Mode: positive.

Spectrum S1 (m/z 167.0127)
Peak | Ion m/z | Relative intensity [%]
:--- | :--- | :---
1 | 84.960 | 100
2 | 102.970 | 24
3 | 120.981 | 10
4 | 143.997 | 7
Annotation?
Reads as inorganic or metal-containing ion. Retention time: 221 s.

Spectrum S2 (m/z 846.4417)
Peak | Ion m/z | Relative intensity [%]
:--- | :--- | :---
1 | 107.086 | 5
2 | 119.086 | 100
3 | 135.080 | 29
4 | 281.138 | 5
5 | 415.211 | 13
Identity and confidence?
Best ion formula, uncertain: C48H64NO12+. Another ion of the same compound would help confirm this. Retention time: 232 s.
Peak assignments: 107.086 = C8H11+ | 119.086 = C9H11+ | 135.080 = C9H11O+ | 281.138 = C15H21O5+ | 415.211 = C24H31O6+

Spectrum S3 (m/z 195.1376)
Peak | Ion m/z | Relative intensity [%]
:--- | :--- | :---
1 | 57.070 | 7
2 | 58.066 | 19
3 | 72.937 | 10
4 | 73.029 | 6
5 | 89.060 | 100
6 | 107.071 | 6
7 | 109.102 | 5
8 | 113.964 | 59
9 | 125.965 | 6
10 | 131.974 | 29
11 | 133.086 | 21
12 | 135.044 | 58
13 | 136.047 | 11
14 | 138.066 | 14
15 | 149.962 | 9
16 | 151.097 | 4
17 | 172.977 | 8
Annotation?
Ion C12H19O2+, likely [M+H]+ of C12H18O2; structure open. Retention time: 204 s.

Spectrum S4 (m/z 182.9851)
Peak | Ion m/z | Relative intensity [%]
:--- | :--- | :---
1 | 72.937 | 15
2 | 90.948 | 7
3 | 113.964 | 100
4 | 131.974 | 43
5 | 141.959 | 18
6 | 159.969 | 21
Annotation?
Reads as inorganic or metal-containing ion. Retention time: 222 s.

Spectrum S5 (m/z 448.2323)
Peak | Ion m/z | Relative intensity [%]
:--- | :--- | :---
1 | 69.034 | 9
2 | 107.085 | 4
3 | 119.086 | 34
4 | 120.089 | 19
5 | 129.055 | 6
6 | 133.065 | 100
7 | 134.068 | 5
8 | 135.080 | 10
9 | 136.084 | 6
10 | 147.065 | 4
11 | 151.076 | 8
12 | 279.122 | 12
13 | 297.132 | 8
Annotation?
Ion C24H34NO7+, likely [M+NH4]+ of C24H30O7; structure open. Retention time: 231 s.
Peak assignments: 69.034 = C4H5O+ | 107.085 = C8H11+ | 119.086 = C9H11+ | 129.055 = C6H9O3+ | 133.065 = C9H9O+ | 135.080 = C9H11O+ | 147.065 = C6H11O4+ | 151.076 = C9H11O2+ | 279.122 = C15H19O5+ | 297.132 = C15H21O6+

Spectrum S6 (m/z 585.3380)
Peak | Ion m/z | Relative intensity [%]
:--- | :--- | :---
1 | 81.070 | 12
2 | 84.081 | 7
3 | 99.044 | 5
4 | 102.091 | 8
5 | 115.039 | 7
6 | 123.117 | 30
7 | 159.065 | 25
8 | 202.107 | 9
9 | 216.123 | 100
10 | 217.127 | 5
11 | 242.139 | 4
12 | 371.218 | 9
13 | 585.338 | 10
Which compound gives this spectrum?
Best ion formula, uncertain: C29H49N2O10+. Retention time: 205 s.
Peak assignments: 81.070 = C6H9+ | 84.081 = C5H10N+ | 99.044 = C5H7O2+ | 102.091 = C5H12NO+ | 115.039 = C5H7O3+ | 123.117 = C9H15+ | 159.065 = C7H11O4+ | 202.107 = C9H16NO4+ | 216.123 = C10H18NO4+ | 242.139 = C12H20NO4+ | 371.218 = C18H31N2O6+ | 585.338 = C29H49N2O10+ (precursor)

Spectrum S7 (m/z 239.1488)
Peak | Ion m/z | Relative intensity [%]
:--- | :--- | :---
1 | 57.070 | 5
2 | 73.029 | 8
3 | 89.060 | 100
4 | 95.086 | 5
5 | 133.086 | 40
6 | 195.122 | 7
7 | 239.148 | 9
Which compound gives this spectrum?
Likely pentaethylene glycol, OCCOCCOCCOCCOCCO (C10H22O6, [M+H]+). Class: Organooxygen compounds. Retention time: 225 s.
Peak assignments: 57.070 = C4H9+ | 73.029 = C3H5O2+ | 89.060 = C4H9O2+ (piece *CCOCCO) | 95.086 = C7H11+ | 133.086 = C6H13O3+ (piece *CCOCCOCCO) | 195.122 = C8H19O5+ loss of C2H4O | 239.148 = C10H23O6+ (precursor)
Possible structures for C10H22O6 [M+H]+ (probability): pentaethylene glycol, OCCOCCOCCOCCOCCO: 0.88 | something else: 0.12

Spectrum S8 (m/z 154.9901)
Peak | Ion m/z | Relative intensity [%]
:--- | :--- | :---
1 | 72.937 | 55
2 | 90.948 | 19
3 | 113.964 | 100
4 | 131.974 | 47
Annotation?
Reads as inorganic or metal-containing ion. Retention time: 228 s.

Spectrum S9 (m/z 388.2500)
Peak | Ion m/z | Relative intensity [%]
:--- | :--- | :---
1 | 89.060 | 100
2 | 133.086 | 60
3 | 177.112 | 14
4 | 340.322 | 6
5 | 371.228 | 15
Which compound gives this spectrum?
Best ion formula, uncertain: C23H34NO4+. A better scan would help confirm this. Retention time: 221 s.

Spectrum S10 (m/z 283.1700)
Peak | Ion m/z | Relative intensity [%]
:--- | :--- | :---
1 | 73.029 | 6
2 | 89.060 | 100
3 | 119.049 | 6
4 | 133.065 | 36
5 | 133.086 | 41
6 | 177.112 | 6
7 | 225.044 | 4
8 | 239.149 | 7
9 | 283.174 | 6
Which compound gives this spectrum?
Fragments with one fitting formula: 133.086 C6H13O3+, 89.060 C4H9O2+, 73.029 C3H5O2+. No confident formula. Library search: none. Retention time: 210 s.

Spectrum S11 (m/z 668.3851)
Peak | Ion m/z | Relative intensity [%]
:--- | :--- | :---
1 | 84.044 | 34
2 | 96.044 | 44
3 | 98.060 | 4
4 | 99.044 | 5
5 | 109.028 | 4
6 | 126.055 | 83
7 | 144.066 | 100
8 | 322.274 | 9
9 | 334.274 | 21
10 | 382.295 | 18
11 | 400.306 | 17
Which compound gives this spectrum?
Best ion formula, uncertain: C31H58NO14+. Retention time: 227 s.
Peak assignments: 84.044 = C4H6NO+ | 96.044 = C5H6NO+ | 98.060 = C5H8NO+ | 99.044 = C5H7O2+ | 109.028 = C6H5O2+ | 126.055 = C6H8NO2+ | 144.066 = C6H10NO3+ | 322.274 = C20H36NO2+ | 334.274 = C21H36NO2+ | 382.295 = C22H40NO4+ | 400.306 = C22H42NO5+

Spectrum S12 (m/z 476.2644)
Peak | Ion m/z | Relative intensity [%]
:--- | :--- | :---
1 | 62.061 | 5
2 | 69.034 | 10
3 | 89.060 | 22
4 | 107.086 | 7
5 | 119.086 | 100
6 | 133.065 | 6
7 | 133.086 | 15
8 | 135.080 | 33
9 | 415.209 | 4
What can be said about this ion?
Best ion formula, uncertain: C26H38NO7+. A better scan would help confirm this. Retention time: 234 s.
Peak assignments: 69.034 = C4H5O+ | 107.086 = C8H11+ | 119.086 = C9H11+ | 133.065 = C9H9O+ | 135.080 = C9H11O+

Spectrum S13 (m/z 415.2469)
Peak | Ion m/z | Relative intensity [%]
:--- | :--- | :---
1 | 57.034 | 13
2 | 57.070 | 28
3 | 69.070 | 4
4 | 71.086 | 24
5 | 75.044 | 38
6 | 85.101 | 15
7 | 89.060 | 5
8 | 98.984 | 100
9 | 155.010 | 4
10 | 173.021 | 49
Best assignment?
A weak lead: LPG O-12:0, C18H39O8P, [M+H]+. Retention time: 210 s.
Peak assignments: 57.034 = C3H5O+ | 57.070 = C4H9+ | 69.070 = C5H9+ | 71.086 = C5H11+ | 75.044 = C3H7O2+ | 85.101 = C6H13+ | 89.060 = C4H9O2+ | 98.984 = H4O4P+ | 155.010 = C3H8O5P+ | 173.021 = C3H10O6P+

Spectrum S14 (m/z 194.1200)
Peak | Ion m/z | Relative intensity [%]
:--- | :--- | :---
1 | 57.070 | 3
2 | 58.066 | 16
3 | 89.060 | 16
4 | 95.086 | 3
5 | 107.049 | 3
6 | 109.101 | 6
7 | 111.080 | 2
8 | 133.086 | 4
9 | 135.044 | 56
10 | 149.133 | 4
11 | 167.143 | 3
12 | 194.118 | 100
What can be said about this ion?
Ion C11H16NO2+, likely [M+H]+ of C11H15NO2; structure open. Retention time: 202 s.
Peak assignments: 57.070 = C4H9+ | 58.066 = C3H8N+ | 95.086 = C7H11+ loss of C4H5NO2 | 107.049 = C7H7O+ loss of C4H9NO | 109.101 = C8H13+ loss of C3H3NO2 | 111.080 = C7H11O+ loss of C4H5NO | 135.044 = C8H7O2+ loss of C3H9N | 194.118 = C11H16NO2+ (precursor)
Possible structures for C11H15NO2 [M+H]+ (probability): Butyl 4-aminobenzoate, CCCCOC(=O)c1ccc(N)cc1: 0.20 | pentyl pyridine-4-carboxylate, CCCCCOC(=O)c1ccncc1: 0.04 | something else: 0.76

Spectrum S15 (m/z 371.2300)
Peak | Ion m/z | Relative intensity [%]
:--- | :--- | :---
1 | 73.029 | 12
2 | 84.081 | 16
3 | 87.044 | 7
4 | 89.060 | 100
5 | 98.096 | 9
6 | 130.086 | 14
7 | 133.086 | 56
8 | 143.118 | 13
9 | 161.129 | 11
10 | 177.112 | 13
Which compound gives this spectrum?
Fragments with one fitting formula: 143.118 C7H15N2O+, 133.086 C6H13O3+, 130.086 C6H12NO2+, 98.096 C6H12N+, 89.060 C4H9O2+, 87.044 C4H7O2+, 84.081 C5H10N+, 73.029 C3H5O2+. No confident formula. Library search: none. Retention time: 222 s.

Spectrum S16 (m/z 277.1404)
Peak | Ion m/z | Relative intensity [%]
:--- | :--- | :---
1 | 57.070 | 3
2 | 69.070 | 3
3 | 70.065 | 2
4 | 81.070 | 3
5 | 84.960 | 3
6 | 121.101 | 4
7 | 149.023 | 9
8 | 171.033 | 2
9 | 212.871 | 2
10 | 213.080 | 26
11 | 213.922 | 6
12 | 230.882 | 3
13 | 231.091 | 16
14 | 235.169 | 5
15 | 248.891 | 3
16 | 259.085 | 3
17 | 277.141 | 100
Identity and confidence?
Best ion formula, uncertain: C14H22NaO4+. A better scan would help confirm this. Retention time: 204 s.

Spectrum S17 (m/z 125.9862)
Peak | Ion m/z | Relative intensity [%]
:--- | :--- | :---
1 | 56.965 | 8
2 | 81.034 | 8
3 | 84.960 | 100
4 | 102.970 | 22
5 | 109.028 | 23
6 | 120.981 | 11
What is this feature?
Probably not a sample metabolite as such: calcium adduct ion, CaC3H4NO2+. Retention time: 219 s.

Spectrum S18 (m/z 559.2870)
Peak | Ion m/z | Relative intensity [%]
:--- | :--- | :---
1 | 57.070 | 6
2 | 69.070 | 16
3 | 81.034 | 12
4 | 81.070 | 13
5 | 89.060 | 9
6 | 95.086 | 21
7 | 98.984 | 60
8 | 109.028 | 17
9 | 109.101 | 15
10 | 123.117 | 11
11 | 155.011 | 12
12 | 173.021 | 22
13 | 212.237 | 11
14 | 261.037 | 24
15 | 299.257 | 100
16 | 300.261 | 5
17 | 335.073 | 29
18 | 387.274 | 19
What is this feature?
A weak lead: LPI 15:0, C24H47O12P, [M+H]+. Retention time: 216 s.
Peak assignments: 57.070 = C4H9+ | 69.070 = C5H9+ | 81.034 = C5H5O+ | 81.070 = C6H9+ | 89.060 = C4H9O2+ | 95.086 = C7H11+ | 98.984 = H4O4P+ | 109.028 = C6H5O2+ | 109.101 = C8H13+ | 123.117 = C9H15+ | 155.011 = C3H8O5P+ | 173.021 = C3H10O6P+ | 261.037 = C6H14O9P+ | 299.257 = C18H35O3+ | 335.073 = C9H20O11P+ | 387.274 = C21H39O6+

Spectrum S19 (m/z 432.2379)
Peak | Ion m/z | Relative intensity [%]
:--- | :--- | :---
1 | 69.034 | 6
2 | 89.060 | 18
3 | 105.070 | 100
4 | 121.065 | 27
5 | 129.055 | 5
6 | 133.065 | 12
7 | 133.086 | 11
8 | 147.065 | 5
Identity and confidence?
Ion C24H34NO6+, likely [M+NH4]+ of C24H30O6; structure open. Retention time: 213 s.
Peak assignments: 69.034 = C4H5O+ | 105.070 = C8H9+ | 121.065 = C8H9O+ | 129.055 = C6H9O3+ | 133.065 = C9H9O+ | 147.065 = C6H11O4+
Possible structures for C24H30O6 [M+NH4]+ (probability): Cc1ccc(C2OC3COC(c4ccc(C(C)C)cc4)OC3C(C(O)CO)O2)cc1 (in silico): 0.11 | something else: 0.89

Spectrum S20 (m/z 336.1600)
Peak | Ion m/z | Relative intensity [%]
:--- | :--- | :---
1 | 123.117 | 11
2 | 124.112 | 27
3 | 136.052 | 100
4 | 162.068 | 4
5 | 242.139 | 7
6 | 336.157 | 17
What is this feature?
Ranked ion formulas (unconfirmed): C21H22NO3+ 0.86. If C21H22NO3+: fragment formulas: 124.112 C8H14N+, 123.117 C9H15+. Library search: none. Retention time: 226 s.

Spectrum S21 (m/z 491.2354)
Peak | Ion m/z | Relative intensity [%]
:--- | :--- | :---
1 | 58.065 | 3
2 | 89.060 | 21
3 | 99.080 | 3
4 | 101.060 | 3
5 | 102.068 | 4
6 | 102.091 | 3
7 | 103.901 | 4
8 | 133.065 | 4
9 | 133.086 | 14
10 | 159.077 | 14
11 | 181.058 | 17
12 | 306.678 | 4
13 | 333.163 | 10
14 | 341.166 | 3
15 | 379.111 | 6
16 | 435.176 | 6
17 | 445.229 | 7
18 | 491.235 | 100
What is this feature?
Best ion formula, uncertain: C23H36N2NaO8+. A better scan would help confirm this. Retention time: 204 s.
Peak assignments: 58.065 = C3H8N+ | 89.060 = C4H9O2+ | 99.080 = C6H11O+ | 101.060 = C5H9O2+ | 102.091 = C5H12NO+ | 133.065 = C9H9O+ | 133.086 = C6H13O3+ | 159.077 = C6H11N2O3+ | 181.058 = C6H10N2NaO3+ | 333.163 = C12H26N2NaO7+ | 379.111 = C15H20N2NaO8+ | 435.176 = C19H28N2NaO8+ loss of C4H8 | 445.229 = C22H34N2NaO6+ loss of CH2O2 | 491.235 = C23H36N2NaO8+ (precursor)

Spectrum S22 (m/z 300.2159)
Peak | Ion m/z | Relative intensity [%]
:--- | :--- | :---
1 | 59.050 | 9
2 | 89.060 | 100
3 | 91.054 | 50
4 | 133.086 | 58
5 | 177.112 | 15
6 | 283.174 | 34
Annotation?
Best ion formula, uncertain: C16H30NO4+. A better scan would help confirm this. Retention time: 204 s.
Peak assignments: 59.050 = C3H7O+ | 91.054 = C7H7+

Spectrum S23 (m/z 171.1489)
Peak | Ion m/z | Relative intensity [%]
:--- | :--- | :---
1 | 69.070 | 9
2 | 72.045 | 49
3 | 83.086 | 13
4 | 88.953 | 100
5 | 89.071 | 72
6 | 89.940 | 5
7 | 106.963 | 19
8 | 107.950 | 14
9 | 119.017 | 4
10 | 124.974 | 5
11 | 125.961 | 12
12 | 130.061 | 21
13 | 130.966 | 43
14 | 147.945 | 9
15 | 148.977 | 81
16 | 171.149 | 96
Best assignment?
Ion C9H19N2O+, likely [M+H]+ of C9H18N2O; structure open. Much of the strong signal is not assigned to this ion. Retention time: 215 s.

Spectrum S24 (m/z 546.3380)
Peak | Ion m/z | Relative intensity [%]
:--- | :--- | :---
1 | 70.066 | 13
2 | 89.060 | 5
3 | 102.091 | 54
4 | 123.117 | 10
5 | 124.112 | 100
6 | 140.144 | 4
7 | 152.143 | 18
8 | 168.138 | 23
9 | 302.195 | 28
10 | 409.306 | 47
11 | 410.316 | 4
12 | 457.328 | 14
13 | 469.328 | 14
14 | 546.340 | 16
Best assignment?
Fragments with one fitting formula: 168.138 C10H18NO+, 152.143 C10H18N+, 124.112 C8H14N+, 123.117 C9H15+, 102.091 C5H12NO+, 70.066 C4H8N+. Ranked ion formulas (unconfirmed): C26H48N3O9+ 0.15. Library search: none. Retention time: 202 s.

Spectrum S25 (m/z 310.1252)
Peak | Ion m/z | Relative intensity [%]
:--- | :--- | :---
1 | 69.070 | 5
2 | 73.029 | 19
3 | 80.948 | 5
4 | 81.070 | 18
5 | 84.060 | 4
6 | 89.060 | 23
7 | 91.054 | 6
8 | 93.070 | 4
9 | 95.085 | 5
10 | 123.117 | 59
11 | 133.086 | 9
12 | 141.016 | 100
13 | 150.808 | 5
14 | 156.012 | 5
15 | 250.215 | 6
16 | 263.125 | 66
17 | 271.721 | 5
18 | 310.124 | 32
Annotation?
Best ion formula, uncertain: C13H21NNaO6+. Retention time: 202 s.
Peak assignments: 69.070 = C5H9+ | 73.029 = C3H5O2+ | 81.070 = C6H9+ | 89.060 = C4H9O2+ | 91.054 = C7H7+ | 93.070 = C7H9+ | 95.085 = C7H11+ | 123.117 = C9H15+ | 133.086 = C6H13O3+ | 141.016 = C4H6NaO4+ | 310.124 = C13H21NNaO6+ (precursor)

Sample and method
Source given for the study: environmental samples
Acquired on: Q Exactive
Preparation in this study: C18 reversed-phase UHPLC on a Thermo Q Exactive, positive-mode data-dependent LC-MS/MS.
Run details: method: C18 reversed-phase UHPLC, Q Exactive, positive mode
Project: EMP 500 Metabolomics
Accession: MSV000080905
